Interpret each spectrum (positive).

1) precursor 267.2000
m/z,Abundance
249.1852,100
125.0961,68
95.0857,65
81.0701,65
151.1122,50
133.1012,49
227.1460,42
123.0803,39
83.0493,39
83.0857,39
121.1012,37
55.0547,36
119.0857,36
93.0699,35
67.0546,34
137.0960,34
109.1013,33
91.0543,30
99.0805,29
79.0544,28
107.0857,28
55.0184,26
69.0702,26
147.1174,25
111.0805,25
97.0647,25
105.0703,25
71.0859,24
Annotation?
Low-mass fragments fit 67.0546 C5H7+, 55.0547 C4H7+, 55.0184 C3H3O+. Elutes at 3.4 min.

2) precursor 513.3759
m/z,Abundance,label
143.1179,100,C7H15N2O+
285.2283,81,C14H29N4O2+
311.2061,14,C15H27N4O3+
203.1749,5,C10H23N2O2+
371.2630,4,
89.0597,4,
369.6714,4,
100.1116,3,
263.8193,3,
91.9255,3,
491.4119,3,
117.1389,3,
87.0189,3,
81.0703,3,
143.0002,3,
85.0071,2,
121.1017,2,
What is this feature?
Best ion formula, uncertain: C25H49N6O5+. Another ion of the same compound would help confirm this. Estimated probability 0.67. Elutes at 3.4 min.

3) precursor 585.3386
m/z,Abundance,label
216.1233,100,C10H18NO4+
123.1168,30,C9H15+
159.0653,20,C7H11O4+
585.3389,14,precursor
371.2180,13,C18H31N2O6+
81.0701,12,C6H9+
202.1074,11,C9H16NO4+
115.0389,8,C5H7O3+
84.0809,7,C5H10N+
102.0914,7,C5H12NO+
217.1263,6,
99.0442,5,C5H7O2+
324.2172,5,C18H30NO4+
242.1398,4,
145.0496,3,
176.0919,3,
95.0854,2,
Identity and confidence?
Best ion formula, uncertain: C29H49N2O10+. Estimated probability 0.58. Elutes at 3.5 min.

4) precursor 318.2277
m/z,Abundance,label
254.2115,100,C15H28NO2+
255.2150,35,
95.0859,16,C7H11+
97.0653,13,C6H9O+
81.0703,12,C6H9+
57.0706,12,C4H9+
208.2070,11,C14H26N+
109.1015,10,C8H13+
93.0702,5,C7H9+
121.1016,5,C9H13+
272.2221,5,C15H30NO3+
145.1016,5,C11H13+
171.1174,5,C13H15+
69.0704,5,C5H9+
99.0806,4,C6H11O+
119.0855,4,C9H11+
226.2181,4,
83.0859,4,
115.0395,4,
83.0498,4,
123.0808,4,
67.0547,4,
107.0856,3,
95.0496,3,
55.0549,3,
69.0340,3,
71.0495,3,
137.0961,3,
What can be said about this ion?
Best ion formula, uncertain: C16H32NO5+. Estimated probability 0.71. Elutes at 3.5 min.

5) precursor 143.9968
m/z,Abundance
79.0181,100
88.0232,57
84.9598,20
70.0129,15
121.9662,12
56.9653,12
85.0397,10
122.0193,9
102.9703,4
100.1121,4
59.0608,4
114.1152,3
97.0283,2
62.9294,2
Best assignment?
Low-mass fragments fit 79.0181 C5H3O+. Elutes at 3.5 min.

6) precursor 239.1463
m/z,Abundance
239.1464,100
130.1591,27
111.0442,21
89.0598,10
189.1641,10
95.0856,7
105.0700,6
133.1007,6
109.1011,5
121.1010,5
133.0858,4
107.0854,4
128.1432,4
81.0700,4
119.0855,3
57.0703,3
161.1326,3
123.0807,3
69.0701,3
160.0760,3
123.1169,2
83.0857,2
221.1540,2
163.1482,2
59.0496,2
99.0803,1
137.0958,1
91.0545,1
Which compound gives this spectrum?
Ion formula C14H23OS+; adduct and structure open. A better scan would help confirm this. Elutes at 3.5 min.

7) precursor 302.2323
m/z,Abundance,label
118.0861,100,C5H12NO2+
57.0703,100,C4H9+
74.0966,99,C4H12N+
240.2323,97,C15H30NO+
109.1012,95,C8H13+
81.0701,92,C6H9+
95.0855,85,C7H11+
120.0653,84,C4H10NO3+
123.1170,83,C9H15+
121.1013,83,C9H13+
88.0758,82,C4H10NO+
74.0602,70,C3H8NO+
173.1173,67,C9H17O3+
83.0492,65,C5H7O+
111.0802,64,C7H11O+
69.0702,63,C5H9+
249.1844,61,C16H25O2+
71.0860,61,C5H11+
93.0699,59,C7H9+
55.0548,58,C4H7+
67.0546,58,C5H7+
284.2577,54,
133.1013,52,C10H13+
83.0856,49,C6H11+
267.1959,45,C16H27O3+
131.0853,30,C10H11+
107.0856,30,C8H11+
105.0701,29,C8H9+
What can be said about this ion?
Best ion formula, uncertain: C16H32NO4+. Estimated probability 0.83. Elutes at 3.5 min.

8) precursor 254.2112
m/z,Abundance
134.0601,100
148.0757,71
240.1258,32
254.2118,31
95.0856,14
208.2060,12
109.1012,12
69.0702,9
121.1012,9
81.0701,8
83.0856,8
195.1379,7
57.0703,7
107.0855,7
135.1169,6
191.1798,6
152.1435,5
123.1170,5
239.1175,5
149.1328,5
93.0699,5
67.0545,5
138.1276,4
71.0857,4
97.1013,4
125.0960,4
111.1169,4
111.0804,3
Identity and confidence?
Best ion formula, uncertain: C15H28NO2+. Elutes at 3.5 min.

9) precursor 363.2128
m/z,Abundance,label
99.0441,100,C5H7O2+
83.0493,65,C5H7O+
115.0391,65,C5H7O3+
133.0496,31,C5H9O4+
139.1120,18,C9H15O+
256.2638,15,
186.1125,12,
95.0856,10,C7H11+
57.0704,10,C4H9+
81.0702,10,C6H9+
137.0965,10,C9H13O+
102.0913,9,
71.0495,9,C4H7O+
109.1012,9,C8H13+
99.0803,8,C6H11O+
69.0703,7,C5H9+
155.1066,5,C9H15O2+
101.0599,4,C5H9O2+
97.0646,4,C6H9O+
149.0235,4,C8H5O3+
141.0912,4,C8H13O2+
107.0855,4,
110.0599,4,
121.1011,3,
82.0415,3,
87.0440,3,
80.9476,3,
86.0603,3,
What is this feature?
Best ion formula, uncertain: C19H32NaO5+. Another ion of the same compound would help confirm this. Estimated probability 0.82. Elutes at 3.5 min.

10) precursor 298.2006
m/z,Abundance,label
133.0648,100,C9H9O+
253.1613,72,
95.0857,47,C7H11+
134.0681,39,
81.0701,33,C6H9+
109.1015,31,C8H13+
59.0611,24,
69.0706,22,C5H9+
67.0549,20,C5H7+
79.0548,18,C6H7+
119.0862,17,C9H11+
123.0809,16,C8H11O+
87.0444,11,C4H7O2+
121.1015,10,C9H13+
279.2333,10,
105.0704,10,C8H9+
280.2343,9,
99.0807,9,C6H11O+
57.0705,9,C4H9+
123.1170,8,C9H15+
143.0858,8,C11H11+
113.0965,7,C7H13O+
97.1012,7,C7H13+
107.0862,7,C8H11+
125.0966,7,C8H13O+
129.0701,7,C10H9+
91.0545,7,C7H7+
171.1165,7,C13H15+
Identity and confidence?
Best ion formula, uncertain: C16H28NO4+. Estimated probability 0.63. Elutes at 3.5 min.

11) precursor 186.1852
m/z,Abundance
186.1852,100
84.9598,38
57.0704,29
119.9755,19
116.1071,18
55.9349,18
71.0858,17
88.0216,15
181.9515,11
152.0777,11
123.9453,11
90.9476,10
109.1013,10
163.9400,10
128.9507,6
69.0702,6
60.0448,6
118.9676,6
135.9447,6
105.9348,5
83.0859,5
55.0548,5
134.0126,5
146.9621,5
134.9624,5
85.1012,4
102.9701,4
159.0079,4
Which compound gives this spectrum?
Likely formula C11H23NO ([M+H]+, ion C11H24NO+). Elutes at 3.6 min.

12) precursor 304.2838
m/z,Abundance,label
304.2839,100,precursor
122.0812,28,C4H12NO3+
57.0704,24,C4H9+
71.0858,21,C5H11+
88.0758,17,C4H10NO+
74.0603,12,C3H8NO+
85.1013,11,C6H13+
256.2635,9,C16H34NO+
58.0656,8,C3H8N+
56.0500,7,C3H6N+
118.0863,4,C5H12NO2+
86.0602,2,C4H8NO+
91.0543,2,C7H7+
263.1441,1,
60.0448,1,C2H6NO+
83.0491,1,C5H7O+
104.0704,1,
69.0700,1,
69.0337,1,
74.0967,1,
Annotation?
Likely formula C17H37NO3 ([M+H]+, ion C17H38NO3+). Estimated probability 0.83. Elutes at 3.6 min.
Candidates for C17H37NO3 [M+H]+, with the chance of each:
- 0.49 N,N-bis(2-hydroxyethyl)tridecan-1-amine oxide, CCCCCCCCCCCCC[N+]([O-])(CCO)CCO
- 0.51 none of these

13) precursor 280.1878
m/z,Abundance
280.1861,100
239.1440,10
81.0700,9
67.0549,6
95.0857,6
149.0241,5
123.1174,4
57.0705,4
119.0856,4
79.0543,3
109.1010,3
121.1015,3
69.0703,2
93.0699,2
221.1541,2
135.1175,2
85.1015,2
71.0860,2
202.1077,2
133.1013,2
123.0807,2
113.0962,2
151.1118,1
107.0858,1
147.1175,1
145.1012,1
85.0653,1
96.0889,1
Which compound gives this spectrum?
Low-mass fragments fit 123.1174 C9H15+, 109.1010 C8H13+, 95.0857 C7H11+, 85.1015 C6H13+, 85.0653 C5H9O+, 81.0700 C6H9+, 79.0543 C6H7+, 71.0860 C5H11+, 69.0703 C5H9+, 67.0549 C5H7+, 57.0705 C4H9+. Elutes at 3.6 min.

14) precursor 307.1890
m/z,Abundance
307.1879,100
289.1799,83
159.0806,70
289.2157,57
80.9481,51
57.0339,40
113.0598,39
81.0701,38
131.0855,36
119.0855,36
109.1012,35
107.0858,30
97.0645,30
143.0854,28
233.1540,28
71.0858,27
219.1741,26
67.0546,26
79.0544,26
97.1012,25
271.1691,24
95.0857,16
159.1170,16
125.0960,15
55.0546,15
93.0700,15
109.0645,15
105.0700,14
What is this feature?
Neutral losses: H2O to 289.1799, 2 H2O to 271.1691. Low-mass fragments fit 159.1170 C12H15+, 143.0854 C11H11+, 131.0855 C10H11+, 119.0855 C9H11+, 109.1012 C8H13+, 107.0858 C8H11+, 105.0700 C8H9+, 97.1012 C7H13+, 95.0857 C7H11+, 93.0700 C7H9+, 81.0701 C6H9+, 79.0544 C6H7+, 71.0858 C5H11+, 67.0546 C5H7+, 57.0339 C3H5O+, 55.0546 C4H7+. Elutes at 3.6 min.

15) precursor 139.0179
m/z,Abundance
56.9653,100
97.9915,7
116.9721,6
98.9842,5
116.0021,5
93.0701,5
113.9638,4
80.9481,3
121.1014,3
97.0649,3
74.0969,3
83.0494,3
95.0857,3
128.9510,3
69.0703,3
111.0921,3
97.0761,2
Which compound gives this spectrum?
Probably not a sample metabolite as such: calcium adduct ion, CaC4H7N2O+. Estimated probability 0.92. Elutes at 3.6 min.

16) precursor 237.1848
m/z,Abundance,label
163.0582,100,
57.0704,90,C4H9+
109.1013,77,C8H13+
177.0735,69,
237.1845,66,precursor
107.0856,62,C8H11+
127.1119,61,C8H15O+
151.1118,57,C10H15O+
149.0417,53,
95.0855,52,C7H11+
121.1013,50,C9H13+
81.0700,47,C6H9+
69.0702,40,C5H9+
123.1166,37,C9H15+
137.0962,36,C9H13O+
219.1745,32,C15H23O+
177.1650,27,C13H21+
123.0805,21,C8H11O+
83.0859,19,C6H11+
135.1169,19,C10H15+
105.0702,18,C8H9+
133.1015,17,C10H13+
135.0259,16,
161.1325,16,C12H17+
159.1165,15,C12H15+
220.1291,15,
167.0529,14,
119.0860,13,C9H11+
Annotation?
Likely formula C15H24O2 ([M+H]+, ion C15H25O2+). Estimated probability 0.82. Elutes at 3.6 min.

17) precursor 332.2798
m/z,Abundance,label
88.0758,100,C4H10NO+
270.2786,75,C17H36NO+
155.1067,37,C9H15O2+
57.0704,25,C4H9+
150.1125,25,C6H16NO3+
71.0859,18,C5H11+
113.0962,16,C7H13O+
95.0855,15,C7H11+
81.0700,14,C6H9+
70.0654,13,C4H8N+
91.0542,12,C7H7+
113.0598,12,C6H9O2+
97.0648,11,C6H9O+
67.0546,10,C5H7+
265.1800,6,
123.1170,6,C9H15+
131.0859,5,C10H11+
109.1011,5,C8H13+
114.0721,5,
85.1010,5,C6H13+
271.2826,5,
79.0546,5,C6H7+
93.0701,4,C7H9+
121.1011,4,C9H13+
314.3062,4,
132.1022,4,
119.0857,4,
85.0650,4,
What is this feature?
Likely formula C18H37NO4 ([M+H]+, ion C18H38NO4+). Estimated probability 0.80. Elutes at 3.6 min.
Candidates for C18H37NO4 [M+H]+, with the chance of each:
- 0.14 N-[2-[2-(2-hydroxyethoxy)ethoxy]ethyl]dodecanamide, CCCCCCCCCCCC(=O)NCCOCCOCCO
- 0.86 none of these

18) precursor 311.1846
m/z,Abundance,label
209.1173,100,C12H17O3+
237.1121,78,C13H17O4+
255.1226,17,C13H19O5+
57.0703,12,C4H9+
153.0547,9,C8H9O3+
293.1744,7,C17H25O4+
311.1837,6,precursor
210.1207,6,
238.1153,6,
191.1072,5,C12H15O2+
181.0499,4,C9H9O4+
111.0443,4,C6H7O2+
109.1010,3,
95.0856,3,
81.0700,3,
181.1225,3,
293.2108,3,
123.0804,2,
80.9480,2,
Identity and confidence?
Likely formula C17H26O5 ([M+H]+, ion C17H27O5+). Estimated probability 0.88. Elutes at 3.6 min.

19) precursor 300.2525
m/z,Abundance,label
237.1848,100,C15H25O2+
109.1013,84,C8H13+
95.0854,82,C7H11+
145.1012,76,C11H13+
81.0701,45,C6H9+
58.0656,39,C3H8N+
191.1797,37,C14H23+
119.0854,36,C9H11+
89.0599,36,
107.0859,35,C8H11+
131.0857,33,C10H11+
255.1963,32,C15H27O3+
133.0650,32,C9H9O+
254.2112,31,C15H28NO2+
121.1011,31,C9H13+
105.0700,30,C8H9+
83.0856,29,C6H11+
67.0547,28,C5H7+
269.1277,28,
123.1173,27,C9H15+
93.0699,17,C7H9+
219.1753,17,C15H23O+
127.1120,16,C8H15O+
137.0964,16,C9H13O+
59.0609,15,
55.0547,15,C4H7+
134.0685,15,
123.0802,15,C8H11O+
Which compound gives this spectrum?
Best ion formula, uncertain: C17H34NO3+. Estimated probability 0.77. Elutes at 3.6 min.

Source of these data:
Source given for the study: environmental samples
Acquired on: Q Exactive
Preparation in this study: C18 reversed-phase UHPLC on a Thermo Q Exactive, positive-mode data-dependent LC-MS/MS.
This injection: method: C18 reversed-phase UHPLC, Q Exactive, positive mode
Dataset: EMP 500 Metabolomics
MassIVE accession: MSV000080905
